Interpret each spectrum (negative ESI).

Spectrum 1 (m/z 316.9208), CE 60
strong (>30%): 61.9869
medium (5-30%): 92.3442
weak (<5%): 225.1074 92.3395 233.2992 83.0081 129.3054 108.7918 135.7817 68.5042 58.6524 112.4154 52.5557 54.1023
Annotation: Ion formula probably C7H8ClO6P2S-. Some main peaks are unassigned, so the spectrum may be mixed. Retention time: 12.7 min.

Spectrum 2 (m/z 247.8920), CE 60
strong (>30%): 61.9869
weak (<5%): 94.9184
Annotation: Likely inorganic or metal-containing ion. A better scan would help confirm this. (p = 0.78). Retention time: 12.7 min.

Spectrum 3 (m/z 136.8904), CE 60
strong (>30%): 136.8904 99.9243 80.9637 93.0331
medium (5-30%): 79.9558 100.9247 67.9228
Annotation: Likely inorganic or metal-containing ion. (p = 0.80). Retention time: 12.7 min.

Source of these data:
Sample origin: Rattus norvegicus
Instrument: Thermo Q Exactive Orbitrap
Sample metadata: dose: 0.07875 g/kg body weight; time: 2 weeks; treatment: Rhododendron molle extract; material: feces; health: CCl4-induced liver fibrosis; chromatography: Reversed phase; ACQUITY UPLC HSS T3 (100 x 2.1mm, 1.8um)
Project: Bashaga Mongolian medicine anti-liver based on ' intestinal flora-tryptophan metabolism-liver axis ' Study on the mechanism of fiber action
